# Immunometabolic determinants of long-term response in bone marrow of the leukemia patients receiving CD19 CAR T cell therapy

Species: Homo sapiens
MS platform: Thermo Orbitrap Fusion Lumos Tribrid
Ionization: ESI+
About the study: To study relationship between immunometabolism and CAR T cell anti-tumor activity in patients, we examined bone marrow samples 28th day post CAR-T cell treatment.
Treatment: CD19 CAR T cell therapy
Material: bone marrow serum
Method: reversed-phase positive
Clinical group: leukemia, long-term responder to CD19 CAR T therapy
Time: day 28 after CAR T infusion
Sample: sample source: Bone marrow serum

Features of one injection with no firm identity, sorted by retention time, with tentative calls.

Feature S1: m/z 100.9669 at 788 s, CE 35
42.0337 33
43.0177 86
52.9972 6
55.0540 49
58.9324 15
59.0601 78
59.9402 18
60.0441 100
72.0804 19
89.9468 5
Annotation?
Unknown. The spectrum may be mixed.

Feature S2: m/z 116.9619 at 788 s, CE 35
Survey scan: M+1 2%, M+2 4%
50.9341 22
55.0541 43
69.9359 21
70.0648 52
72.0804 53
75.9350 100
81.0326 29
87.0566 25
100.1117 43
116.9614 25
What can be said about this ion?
No confident match or formula.

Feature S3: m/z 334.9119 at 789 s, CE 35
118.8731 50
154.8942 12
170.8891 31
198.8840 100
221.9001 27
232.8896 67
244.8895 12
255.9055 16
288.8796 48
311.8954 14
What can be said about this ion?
Reads as inorganic or metal-containing ion. Confidence 0.80.

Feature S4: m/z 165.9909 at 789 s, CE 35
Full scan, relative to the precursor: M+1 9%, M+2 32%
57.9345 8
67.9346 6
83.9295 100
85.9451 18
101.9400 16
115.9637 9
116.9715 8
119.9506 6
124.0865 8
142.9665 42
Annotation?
Reads as inorganic or metal-containing ion. Confidence 0.80.

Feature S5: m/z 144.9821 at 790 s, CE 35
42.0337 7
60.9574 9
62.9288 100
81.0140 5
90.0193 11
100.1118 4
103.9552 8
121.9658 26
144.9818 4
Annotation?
Reads as inorganic or metal-containing ion. Confidence 0.80. The spectrum may be mixed.

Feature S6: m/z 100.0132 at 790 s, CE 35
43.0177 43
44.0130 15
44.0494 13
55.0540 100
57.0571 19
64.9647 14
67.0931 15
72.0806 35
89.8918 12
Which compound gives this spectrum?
No confident match or formula.

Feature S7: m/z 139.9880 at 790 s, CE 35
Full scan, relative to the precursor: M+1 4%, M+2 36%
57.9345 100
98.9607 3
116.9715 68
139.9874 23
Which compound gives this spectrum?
Reads as inorganic or metal-containing ion. Confidence 0.80.

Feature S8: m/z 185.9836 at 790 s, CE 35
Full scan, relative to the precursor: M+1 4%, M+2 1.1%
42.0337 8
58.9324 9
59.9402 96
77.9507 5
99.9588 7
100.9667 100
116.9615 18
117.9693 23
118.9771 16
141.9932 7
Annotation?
Reads as inorganic or metal-containing ion. Confidence 0.80.

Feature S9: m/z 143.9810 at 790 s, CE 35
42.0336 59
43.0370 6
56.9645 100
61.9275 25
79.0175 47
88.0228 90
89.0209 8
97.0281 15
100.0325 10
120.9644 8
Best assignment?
Reads as inorganic or metal-containing ion. This scan alone may not settle the call. Confidence 0.78. The spectrum may be mixed.

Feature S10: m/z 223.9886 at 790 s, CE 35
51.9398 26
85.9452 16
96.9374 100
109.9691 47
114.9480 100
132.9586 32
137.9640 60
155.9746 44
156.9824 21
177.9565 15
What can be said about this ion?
Reads as inorganic or metal-containing ion. Confidence 0.80.

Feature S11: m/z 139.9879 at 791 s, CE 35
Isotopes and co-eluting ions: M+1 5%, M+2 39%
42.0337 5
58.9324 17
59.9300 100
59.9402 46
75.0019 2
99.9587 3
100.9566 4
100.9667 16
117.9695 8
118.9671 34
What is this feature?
Reads as inorganic or metal-containing ion. Confidence 0.80.

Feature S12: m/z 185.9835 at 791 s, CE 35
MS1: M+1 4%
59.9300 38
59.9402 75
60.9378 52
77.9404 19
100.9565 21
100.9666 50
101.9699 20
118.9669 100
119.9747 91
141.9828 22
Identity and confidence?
Reads as inorganic or metal-containing ion. Confidence 0.80.

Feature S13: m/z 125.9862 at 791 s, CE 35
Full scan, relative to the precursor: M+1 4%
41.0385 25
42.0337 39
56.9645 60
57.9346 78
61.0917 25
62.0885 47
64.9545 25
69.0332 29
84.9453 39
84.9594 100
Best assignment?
Reads as inorganic or metal-containing ion. Confidence 0.80.

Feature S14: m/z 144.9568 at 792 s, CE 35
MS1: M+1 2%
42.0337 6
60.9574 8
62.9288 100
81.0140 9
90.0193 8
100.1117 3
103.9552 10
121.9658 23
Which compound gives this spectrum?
Reads as inorganic or metal-containing ion. Confidence 0.80.

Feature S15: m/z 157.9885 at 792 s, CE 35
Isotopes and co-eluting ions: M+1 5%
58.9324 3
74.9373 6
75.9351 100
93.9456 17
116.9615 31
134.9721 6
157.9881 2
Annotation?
Reads as inorganic or metal-containing ion. Confidence 0.80.

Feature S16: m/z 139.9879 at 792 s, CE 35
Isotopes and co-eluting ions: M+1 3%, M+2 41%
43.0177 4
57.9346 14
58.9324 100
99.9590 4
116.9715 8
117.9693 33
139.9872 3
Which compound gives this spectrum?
Reads as inorganic or metal-containing ion. Confidence 0.80.

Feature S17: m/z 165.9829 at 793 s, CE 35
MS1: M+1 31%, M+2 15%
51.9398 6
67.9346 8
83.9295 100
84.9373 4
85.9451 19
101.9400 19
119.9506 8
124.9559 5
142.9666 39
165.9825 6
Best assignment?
Reads as inorganic or metal-containing ion. Confidence 0.80.

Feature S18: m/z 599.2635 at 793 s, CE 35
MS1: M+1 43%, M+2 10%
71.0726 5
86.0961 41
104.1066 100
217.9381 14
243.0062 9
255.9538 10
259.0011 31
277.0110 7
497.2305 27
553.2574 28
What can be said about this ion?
Ranked ion formulas (unconfirmed): C28H43N2O10S+ (score 0.57, explains 92%). If right, neutral C28H42N2O10S, [M+H]+. If C28H43N2O10S+: main product ions: 553.2574 C27H41N2O8S+, 497.2305 C24H37N2O7S+, 277.0110 C8H9N2O7S+, 104.1066 C5H14NO+, 86.0961 C5H12N+. Mass differences fit CH2O2 to 553.2574.

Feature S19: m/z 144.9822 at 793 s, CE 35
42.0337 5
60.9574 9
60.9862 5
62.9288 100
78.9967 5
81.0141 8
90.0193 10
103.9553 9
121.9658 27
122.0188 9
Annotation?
Reads as inorganic or metal-containing ion. Confidence 0.80. The spectrum may be mixed.

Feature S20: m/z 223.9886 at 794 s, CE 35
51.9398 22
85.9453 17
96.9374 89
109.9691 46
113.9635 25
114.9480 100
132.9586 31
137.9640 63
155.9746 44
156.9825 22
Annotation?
Reads as inorganic or metal-containing ion. Confidence 0.80.

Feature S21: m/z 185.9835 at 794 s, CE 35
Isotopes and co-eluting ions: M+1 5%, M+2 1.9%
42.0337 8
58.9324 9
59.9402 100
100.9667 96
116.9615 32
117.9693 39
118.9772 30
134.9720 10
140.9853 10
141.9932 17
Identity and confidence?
Reads as inorganic or metal-containing ion. Confidence 0.80.

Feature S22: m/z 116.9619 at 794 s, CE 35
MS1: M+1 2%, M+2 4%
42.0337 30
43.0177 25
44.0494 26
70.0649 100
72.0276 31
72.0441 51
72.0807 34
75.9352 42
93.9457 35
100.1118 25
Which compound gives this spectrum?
Not annotated.

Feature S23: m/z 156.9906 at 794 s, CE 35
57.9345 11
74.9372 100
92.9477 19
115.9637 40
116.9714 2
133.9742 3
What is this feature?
Reads as inorganic or metal-containing ion. Confidence 0.80.

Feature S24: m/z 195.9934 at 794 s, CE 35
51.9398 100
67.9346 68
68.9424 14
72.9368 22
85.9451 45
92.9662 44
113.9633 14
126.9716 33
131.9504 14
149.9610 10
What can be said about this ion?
Reads as inorganic or metal-containing ion. Confidence 0.80.

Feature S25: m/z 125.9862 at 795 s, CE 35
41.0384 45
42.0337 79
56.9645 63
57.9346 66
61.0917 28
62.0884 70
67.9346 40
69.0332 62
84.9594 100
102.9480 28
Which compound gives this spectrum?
Reads as inorganic or metal-containing ion. This scan alone may not settle the call. Confidence 0.78.

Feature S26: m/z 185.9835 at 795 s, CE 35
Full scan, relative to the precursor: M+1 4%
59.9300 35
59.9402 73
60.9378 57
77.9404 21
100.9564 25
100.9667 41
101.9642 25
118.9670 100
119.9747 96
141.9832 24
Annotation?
Reads as inorganic or metal-containing ion. Confidence 0.80.

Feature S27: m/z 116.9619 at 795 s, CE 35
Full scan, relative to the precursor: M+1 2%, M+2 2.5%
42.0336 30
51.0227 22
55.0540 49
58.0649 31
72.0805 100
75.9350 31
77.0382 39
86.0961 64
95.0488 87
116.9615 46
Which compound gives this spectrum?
Unknown.

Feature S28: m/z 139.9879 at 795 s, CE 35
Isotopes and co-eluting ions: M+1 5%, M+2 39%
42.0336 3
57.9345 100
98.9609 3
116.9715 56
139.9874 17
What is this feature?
Reads as inorganic or metal-containing ion. Confidence 0.80.

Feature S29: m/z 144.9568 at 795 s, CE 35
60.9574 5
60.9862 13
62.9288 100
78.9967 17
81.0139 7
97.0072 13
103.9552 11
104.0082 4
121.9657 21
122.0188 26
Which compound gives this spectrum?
Reads as inorganic or metal-containing ion. Confidence 0.80. The spectrum may be mixed.

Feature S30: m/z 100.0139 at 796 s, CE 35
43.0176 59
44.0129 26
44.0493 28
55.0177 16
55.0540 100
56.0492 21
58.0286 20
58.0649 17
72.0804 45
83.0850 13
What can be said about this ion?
Small ions: 55.0177 C3H3O+, 43.0176 C2H3O+.

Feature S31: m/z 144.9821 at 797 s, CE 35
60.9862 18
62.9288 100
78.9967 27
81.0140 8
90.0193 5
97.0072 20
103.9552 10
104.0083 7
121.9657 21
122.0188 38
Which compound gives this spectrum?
Reads as inorganic or metal-containing ion. Confidence 0.80. The spectrum may be mixed.

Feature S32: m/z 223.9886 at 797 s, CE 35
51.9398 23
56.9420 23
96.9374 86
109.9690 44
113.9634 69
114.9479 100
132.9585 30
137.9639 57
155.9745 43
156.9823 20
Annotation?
Reads as inorganic or metal-containing ion. Confidence 0.80.

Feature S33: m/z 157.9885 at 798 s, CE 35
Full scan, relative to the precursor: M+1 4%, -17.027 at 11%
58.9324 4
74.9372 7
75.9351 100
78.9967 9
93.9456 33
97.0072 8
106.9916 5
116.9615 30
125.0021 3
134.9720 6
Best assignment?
Reads as inorganic or metal-containing ion. Confidence 0.80.

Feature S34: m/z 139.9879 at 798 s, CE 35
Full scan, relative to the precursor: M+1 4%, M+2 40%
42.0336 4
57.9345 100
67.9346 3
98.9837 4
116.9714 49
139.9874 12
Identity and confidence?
Reads as inorganic or metal-containing ion. Confidence 0.80.
